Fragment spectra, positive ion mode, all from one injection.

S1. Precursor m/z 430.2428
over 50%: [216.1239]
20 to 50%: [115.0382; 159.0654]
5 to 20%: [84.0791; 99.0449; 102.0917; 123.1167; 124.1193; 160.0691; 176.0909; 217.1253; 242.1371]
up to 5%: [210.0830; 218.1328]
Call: [M+H]+ of C21H35NO8, probably COC(=O)CCC(=O)OCCN1C(C)(C)CC(OC(=O)CCC(=O)OC)CC1(C)C. RT 3.6 min.
Peak formulas, by exact mass: 99.0449 C5H7O2+; 102.0917 C5H12NO+; 115.0382 C5H7O3+ from *C(=O)CCC(=O)OC; 123.1167 C9H15+; 159.0654 C7H11O4+ from *CCOC(=O)CCC(=O)OC; 176.0909 C7H14NO4+; 216.1239 C10H18NO4+; 242.1371 C12H20NO4+ (loss of C9H16O4)
Ranked candidates for C21H35NO8 [M+H]+: COC(=O)CCC(=O)OCCN1C(C)(C)CC(OC(=O)CCC(=O)OC)CC1(C)C: 76%; not listed: 24%

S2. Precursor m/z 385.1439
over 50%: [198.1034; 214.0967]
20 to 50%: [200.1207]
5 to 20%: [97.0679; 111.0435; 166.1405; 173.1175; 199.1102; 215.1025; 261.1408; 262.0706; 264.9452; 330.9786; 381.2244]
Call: Likely formula C18H20N6O2S ([M+H]+, ion C18H21N6O2S+). This scan alone may not settle the call. RT 4.6 min.
Peak formulas, by exact mass: 111.0435 C6H7O2+; 214.0967 C12H12N3O+ (loss of C6H9N3OS); 261.1408 C15H21N2S+ (loss of C3N4O2)
Ranked candidates for C18H20N6O2S [M+H]+: Cc1cc(C)nc(Nc2ccc(S(=O)(=O)Nc3nc(C)cc(C)n3)cc2)n1 (in silico): 14%; not listed: 86%

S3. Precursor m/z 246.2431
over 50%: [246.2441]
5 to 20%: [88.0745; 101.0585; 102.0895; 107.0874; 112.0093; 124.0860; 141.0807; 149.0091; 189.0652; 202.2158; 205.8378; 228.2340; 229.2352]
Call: Ion formula probably C14H32NO2+. RT 4.7 min.

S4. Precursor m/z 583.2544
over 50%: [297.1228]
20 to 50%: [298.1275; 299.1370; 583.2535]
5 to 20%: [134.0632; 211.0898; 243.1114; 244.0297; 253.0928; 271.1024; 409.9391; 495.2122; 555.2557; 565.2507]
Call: Ion formula probably C33H35N4O6+. RT 5.2 min.
Peak formulas, by exact mass: 253.0928 C10H13N4O4+; 271.1024 C10H15N4O5+; 565.2507 C33H33N4O5+ (loss of H2O); 583.2535 precursor
Ranked candidates for C33H34N4O6 [M+H]+: C=CC1=C(C)C(=O)NC1=Cc1[nH]c(Cc2[nH]c3c(c2CCC(=O)O)C(C)C2=C(C=C)C(=O)NC2=C3)c(CCC(=O)O)c1C: 6%; COc1cn2c(c(Cc3c4n(cc(OC)c3=O)-c3c(ccnc3CC(C)C)C4O)c1=O)C(=O)c1ccnc(CC(C)C)c1-2 (in silico): 4%; not listed: 90%

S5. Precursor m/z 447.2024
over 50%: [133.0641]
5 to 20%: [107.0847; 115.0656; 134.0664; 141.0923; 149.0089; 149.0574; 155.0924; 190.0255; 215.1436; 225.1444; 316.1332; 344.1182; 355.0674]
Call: Ion formula probably C24H31O8+. RT 5.2 min.
Peak formulas, by exact mass: 107.0847 C8H11+; 133.0641 C9H9O+; 141.0923 C8H13O2+; 149.0089 C4H5O6+; 215.1436 C15H19O+

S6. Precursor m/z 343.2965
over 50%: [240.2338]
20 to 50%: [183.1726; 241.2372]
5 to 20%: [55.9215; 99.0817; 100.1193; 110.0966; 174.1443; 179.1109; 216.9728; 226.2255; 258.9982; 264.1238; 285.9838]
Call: Ion formula probably C19H39N2O3+. RT 5.3 min.
Peak formulas, by exact mass: 99.0817 C6H11O+; 110.0966 C7H12N+; 240.2338 C15H30NO+ (loss of C4H9NO2)

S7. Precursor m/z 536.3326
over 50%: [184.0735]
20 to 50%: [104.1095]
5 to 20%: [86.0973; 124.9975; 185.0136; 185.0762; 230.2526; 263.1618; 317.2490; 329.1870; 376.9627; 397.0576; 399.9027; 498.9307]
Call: Likely formula C26H50NO8P ([M+H]+, ion C26H51NO8P+). This scan alone may not settle the call. RT 5.4 min.
Peak formulas, by exact mass: 86.0973 C5H12N+; 184.0735 C5H15NO4P+; 329.1870 C17H30O4P+

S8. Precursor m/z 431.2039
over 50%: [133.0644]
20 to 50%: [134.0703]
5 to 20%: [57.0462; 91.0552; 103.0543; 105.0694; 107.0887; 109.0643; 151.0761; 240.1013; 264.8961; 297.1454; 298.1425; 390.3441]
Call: Ion formula probably C24H31O7+. This scan alone may not settle the call. RT 5.7 min.
Peak formulas, by exact mass: 91.0552 C7H7+; 103.0543 C8H7+; 105.0694 C8H9+; 109.0643 C7H9O+; 133.0644 C9H9O+; 151.0761 C9H11O2+

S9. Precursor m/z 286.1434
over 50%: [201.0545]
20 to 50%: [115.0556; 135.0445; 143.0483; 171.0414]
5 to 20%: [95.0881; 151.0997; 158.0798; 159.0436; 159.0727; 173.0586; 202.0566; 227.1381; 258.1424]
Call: [M+H]+ of C17H19NO3, probably Piperine, O=C(C=CC=Cc1ccc2c(c1)OCO2)N1CCCCC1. RT 5.8 min.
Peak formulas, by exact mass: 115.0556 C9H7+ (loss of C8H13NO3); 135.0445 C8H7O2+ (loss of C9H13NO); 143.0483 C10H7O+ (loss of C7H13NO2); 159.0436 C10H7O2+ (loss of C7H13NO); 173.0586 C11H9O2+ from *C=CC=Cc1ccc2c(c1)OCO2; 201.0545 C12H9O3+ from *C(=O)C=CC=Cc1ccc2c(c1)OCO2
Ranked candidates for C17H19NO3 [M+H]+: Piperine, O=C(C=CC=Cc1ccc2c(c1)OCO2)N1CCCCC1: 88%; not listed: 12%

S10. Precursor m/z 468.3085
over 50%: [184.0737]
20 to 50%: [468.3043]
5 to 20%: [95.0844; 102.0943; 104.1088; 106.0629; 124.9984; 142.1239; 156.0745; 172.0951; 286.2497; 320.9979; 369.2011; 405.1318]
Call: Ion formula probably C22H47NO7P+. RT 6.0 min.
Peak formulas, by exact mass: 95.0844 C7H11+; 104.1088 C5H14NO+; 142.1239 C8H16NO+; 184.0737 C5H15NO4P+; 369.2011 C16H34O7P+ (loss of C6H13N); 468.3043 precursor

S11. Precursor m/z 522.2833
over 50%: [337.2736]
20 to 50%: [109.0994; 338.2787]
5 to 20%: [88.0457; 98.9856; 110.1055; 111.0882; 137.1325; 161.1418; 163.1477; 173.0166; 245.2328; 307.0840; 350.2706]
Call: Likely the lipid LPS 18:2 (C24H44NO9P, [M+H]+). RT 6.2 min.
Peak formulas, by exact mass: 98.9856 H4O4P+; 137.1325 C10H17+; 163.1477 C12H19+; 337.2736 C21H37O3+ (loss of C3H8NO6P); 350.2706 C21H36NO3+ (loss of C3H9O6P)

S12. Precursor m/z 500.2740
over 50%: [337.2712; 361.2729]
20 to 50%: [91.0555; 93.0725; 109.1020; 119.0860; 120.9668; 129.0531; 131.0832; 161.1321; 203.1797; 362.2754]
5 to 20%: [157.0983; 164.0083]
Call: A weak lead: LPE 18:2, C23H44NO7P, [M+Na]+. This scan alone may not settle the call. RT 6.3 min.
Peak formulas, by exact mass: 91.0555 C7H7+; 109.1020 C8H13+; 119.0860 C9H11+; 129.0531 C4H10NaO3+; 164.0083 C2H8NNaO4P+; 203.1797 C15H23+; 361.2729 C21H38NaO3+ (loss of C2H6NO4P)

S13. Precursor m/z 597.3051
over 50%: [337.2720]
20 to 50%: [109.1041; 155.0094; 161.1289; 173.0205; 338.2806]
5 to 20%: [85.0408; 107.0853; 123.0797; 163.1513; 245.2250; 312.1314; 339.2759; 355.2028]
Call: Ion formula probably C27H50O12P+. RT 6.3 min.
Peak formulas, by exact mass: 107.0853 C8H11+; 123.0797 C8H11O+; 155.0094 C3H8O5P+; 173.0205 C3H10O6P+; 245.2250 C18H29+; 337.2720 C21H37O3+; 355.2028 C19H32O4P+

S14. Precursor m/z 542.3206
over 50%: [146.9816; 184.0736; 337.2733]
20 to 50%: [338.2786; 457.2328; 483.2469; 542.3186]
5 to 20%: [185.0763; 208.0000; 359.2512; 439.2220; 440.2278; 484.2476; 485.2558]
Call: Ion formula probably C26H50NNaO7P+. RT 6.3 min.
Peak formulas, by exact mass: 146.9816 C2H5NaO4P+; 439.2220 C21H37NaO6P+ (loss of C5H13NO); 457.2328 C21H39NaO7P+ (loss of C5H11N); 483.2469 C23H41NaO7P+ (loss of C3H9N); 542.3186 precursor

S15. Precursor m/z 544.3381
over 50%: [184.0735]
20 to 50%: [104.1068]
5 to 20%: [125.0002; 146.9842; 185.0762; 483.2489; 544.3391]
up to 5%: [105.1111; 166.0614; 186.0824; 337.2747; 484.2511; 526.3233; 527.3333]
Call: Likely the lipid LPC 20:4 (C28H50NO7P, [M+H]+). RT 6.4 min.
Peak formulas, by exact mass: 104.1068 C5H14NO+; 125.0002 C2H6O4P+; 146.9842 C4H4O4P+; 184.0735 C5H15NO4P+; 544.3391 precursor

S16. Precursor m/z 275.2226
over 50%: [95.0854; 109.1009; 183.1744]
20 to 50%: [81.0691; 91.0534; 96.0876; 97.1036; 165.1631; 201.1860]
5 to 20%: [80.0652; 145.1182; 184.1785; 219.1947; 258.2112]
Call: A weak lead: MG 12:0, C15H30O4, [M+H]+. RT 6.5 min.
Peak formulas, by exact mass: 81.0691 C6H9+ (loss of C9H22O4); 91.0534 C7H7+ (loss of C8H24O4); 95.0854 C7H11+ (loss of C8H20O4); 109.1009 C8H13+ (loss of C7H18O4); 165.1631 C12H21+ (loss of C3H10O4); 183.1744 C12H23O+ (loss of C3H8O3); 201.1860 C12H25O2+ (loss of C3H6O2); 219.1947 C12H27O3+ (loss of C3H4O)

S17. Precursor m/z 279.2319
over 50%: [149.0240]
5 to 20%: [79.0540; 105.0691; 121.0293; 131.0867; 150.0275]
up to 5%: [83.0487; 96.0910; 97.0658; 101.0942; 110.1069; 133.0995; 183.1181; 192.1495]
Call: Ion formula probably C18H31O2+. This scan alone may not settle the call. Some main peaks are unassigned, so the spectrum may be mixed. RT 7.3 min.

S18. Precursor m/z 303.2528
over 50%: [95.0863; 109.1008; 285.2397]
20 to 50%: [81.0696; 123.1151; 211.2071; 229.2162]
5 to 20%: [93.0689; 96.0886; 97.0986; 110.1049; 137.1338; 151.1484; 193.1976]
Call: Likely formula C17H34O4 ([M+H]+, ion C17H35O4+). RT 7.3 min.
Peak formulas, by exact mass: 81.0696 C6H9+; 93.0689 C7H9+; 95.0863 C7H11+; 109.1008 C8H13+ (loss of C9H22O4); 137.1338 C10H17+ (loss of C7H18O4); 151.1484 C11H19+ (loss of C6H16O4); 211.2071 C14H27O+ (loss of C3H8O3); 229.2162 C14H29O2+ (loss of C3H6O2)

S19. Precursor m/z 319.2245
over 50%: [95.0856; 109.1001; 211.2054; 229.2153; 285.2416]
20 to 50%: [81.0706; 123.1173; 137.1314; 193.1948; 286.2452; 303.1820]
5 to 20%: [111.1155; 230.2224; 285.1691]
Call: Composition C18H32NaO3+; not identified further. Another ion of the same compound would help confirm this. RT 7.3 min.
Peak formulas, by exact mass: 81.0706 C6H9+; 95.0856 C7H11+; 111.1155 C8H15+; 123.1173 C9H15+ (loss of C9H17NaO3); 211.2054 C14H27O+ (loss of C4H5NaO2); 229.2153 C14H29O2+ (loss of C4H3NaO)

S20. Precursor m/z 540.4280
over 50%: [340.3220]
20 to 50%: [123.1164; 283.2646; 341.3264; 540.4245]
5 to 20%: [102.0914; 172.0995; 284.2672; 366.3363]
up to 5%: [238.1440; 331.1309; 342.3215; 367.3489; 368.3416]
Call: Likely formula C31H57NO6 ([M+H]+, ion C31H58NO6+). RT 7.4 min.
Peak formulas, by exact mass: 102.0914 C5H12NO+; 123.1164 C9H15+; 283.2646 C18H35O2+; 340.3220 C21H42NO2+; 366.3363 C23H44NO2+ (loss of C8H14O4); 540.4245 precursor
Ranked candidates for C31H57NO6 [M+H]+: CCCCCCCCCCCCCCCC(=O)OCCN1C(C)(C)CC(OC(=O)CCC(=O)O)CC1(C)C (in silico): 23%; not listed: 77%

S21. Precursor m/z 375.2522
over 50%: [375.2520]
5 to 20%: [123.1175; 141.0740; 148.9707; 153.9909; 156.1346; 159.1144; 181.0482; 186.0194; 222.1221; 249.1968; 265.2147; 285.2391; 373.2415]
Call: Composition C21H36NaO4+; not identified further. Another ion of the same compound would help confirm this. RT 7.4 min.

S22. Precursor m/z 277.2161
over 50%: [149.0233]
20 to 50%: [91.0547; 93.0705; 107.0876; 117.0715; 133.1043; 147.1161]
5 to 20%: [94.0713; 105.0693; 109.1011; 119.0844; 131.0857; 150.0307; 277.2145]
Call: Composition C18H29O2+; not identified further. Class: Fatty Acyls. RT 7.5 min.
Peak formulas, by exact mass: 91.0547 C7H7+ (loss of C11H22O2); 93.0705 C7H9+ (loss of C11H20O2); 105.0693 C8H9+ (loss of C10H20O2); 109.1011 C8H13+ (loss of C10H16O2); 117.0715 C9H9+ (loss of C9H20O2); 119.0844 C9H11+ (loss of C9H18O2); 131.0857 C10H11+ (loss of C8H18O2); 147.1161 C11H15+ (loss of C7H14O2); 277.2145 precursor

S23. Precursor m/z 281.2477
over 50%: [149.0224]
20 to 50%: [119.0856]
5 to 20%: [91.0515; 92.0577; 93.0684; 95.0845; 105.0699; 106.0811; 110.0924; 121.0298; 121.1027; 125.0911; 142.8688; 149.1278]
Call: Ion formula probably C18H33O2+. Some main peaks are unassigned, so the spectrum may be mixed. RT 7.7 min.

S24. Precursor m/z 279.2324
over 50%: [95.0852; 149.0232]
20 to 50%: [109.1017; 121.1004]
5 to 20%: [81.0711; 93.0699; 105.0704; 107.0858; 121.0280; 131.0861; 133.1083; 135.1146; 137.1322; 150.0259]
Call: Composition C18H31O2+; not identified further. RT 7.9 min.
Peak formulas, by exact mass: 81.0711 C6H9+ (loss of C12H22O2); 93.0699 C7H9+ (loss of C11H22O2); 95.0852 C7H11+ (loss of C11H20O2); 105.0704 C8H9+ (loss of C10H22O2); 107.0858 C8H11+ (loss of C10H20O2); 109.1017 C8H13+ (loss of C10H18O2); 121.1004 C9H13+ (loss of C9H18O2); 131.0861 C10H11+ (loss of C8H20O2); 137.1322 C10H17+ (loss of C8H14O2)

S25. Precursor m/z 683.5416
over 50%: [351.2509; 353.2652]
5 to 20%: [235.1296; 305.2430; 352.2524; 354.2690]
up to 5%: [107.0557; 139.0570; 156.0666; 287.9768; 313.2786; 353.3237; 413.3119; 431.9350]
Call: Composition C38H76NaO8+; not identified further. This scan alone may not settle the call. RT 8.1 min.
Peak formulas, by exact mass: 305.2430 C18H34NaO2+; 353.2652 C19H38NaO4+; 353.3237 C26H41+

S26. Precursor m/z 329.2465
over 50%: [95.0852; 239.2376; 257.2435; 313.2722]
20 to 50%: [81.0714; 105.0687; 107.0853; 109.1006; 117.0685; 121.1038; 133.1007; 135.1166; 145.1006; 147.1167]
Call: Ion formula probably C20H34NaO2+. RT 8.1 min.
Peak formulas, by exact mass: 81.0714 C6H9+; 95.0852 C7H11+; 107.0853 C8H11+; 135.1166 C10H15+ (loss of C10H19NaO2); 147.1167 C11H15+ (loss of C9H19NaO2); 239.2376 C16H31O+ (loss of C4H3NaO)

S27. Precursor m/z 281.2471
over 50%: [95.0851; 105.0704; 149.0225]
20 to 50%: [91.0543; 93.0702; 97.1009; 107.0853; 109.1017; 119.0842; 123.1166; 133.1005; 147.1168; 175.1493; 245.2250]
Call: Composition C18H33O2+; not identified further. Class: Fatty Acyls. RT 8.3 min.
Peak formulas, by exact mass: 91.0543 C7H7+ (loss of C11H26O2); 93.0702 C7H9+ (loss of C11H24O2); 95.0851 C7H11+ (loss of C11H22O2); 97.1009 C7H13+ (loss of C11H20O2); 105.0704 C8H9+ (loss of C10H24O2); 107.0853 C8H11+ (loss of C10H22O2); 109.1017 C8H13+ (loss of C10H20O2); 119.0842 C9H11+ (loss of C9H22O2); 123.1166 C9H15+ (loss of C9H18O2); 133.1005 C10H13+ (loss of C8H20O2); 147.1168 C11H15+ (loss of C7H18O2); 245.2250 C18H29+ (loss of 2 H2O)

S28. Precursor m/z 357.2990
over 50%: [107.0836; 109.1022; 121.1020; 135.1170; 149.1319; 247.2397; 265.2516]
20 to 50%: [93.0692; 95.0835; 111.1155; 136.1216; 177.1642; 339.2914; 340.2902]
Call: Likely formula C21H40O4 ([M+H]+, ion C21H41O4+). RT 8.3 min.

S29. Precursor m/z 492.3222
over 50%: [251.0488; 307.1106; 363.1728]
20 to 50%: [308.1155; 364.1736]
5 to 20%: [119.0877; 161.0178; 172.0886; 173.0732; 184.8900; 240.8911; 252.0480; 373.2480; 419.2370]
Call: Tentatively bis(2,4-ditert-butylphenyl) hydrogen phosphate, CC(C)(C)c1ccc(OP(=O)(O)Oc2ccc(C(C)(C)C)cc2C(C)(C)C)c(C(C)(C)C)c1 (C28H43O4P, [M+NH4]+). This scan alone may not settle the call. RT 8.6 min.
Peak formulas, by exact mass: 307.1106 C16H20O4P+ (loss of C12H27N); 363.1728 C20H28O4P+ (loss of C8H19N); 373.2480 C20H38O4P+ (loss of C8H9N); 419.2370 C24H36O4P+ (loss of C4H11N)
Ranked candidates for C28H43O4P [M+NH4]+: bis(2,4-ditert-butylphenyl) hydrogen phosphate, CC(C)(C)c1ccc(OP(=O)(O)Oc2ccc(C(C)(C)C)cc2C(C)(C)C)c(C(C)(C)C)c1: 59%; bis(2,6-ditert-butylphenyl) hydrogen phosphate, CC(C)(C)c1cccc(C(C)(C)C)c1OP(=O)(O)Oc1c(C(C)(C)C)cccc1C(C)(C)C: 3%; bis(3,5-ditert-butylphenyl) hydrogen phosphate, CC(C)(C)c1cc(OP(=O)(O)Oc2cc(C(C)(C)C)cc(C(C)(C)C)c2)cc(C(C)(C)C)c1: 3%; not listed: 35%

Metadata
Organism or sample type: Homo sapiens
Mass spectrometer: maXis
Material: breast milk
Method: RPLC positive mode, maXis impact HD
Title: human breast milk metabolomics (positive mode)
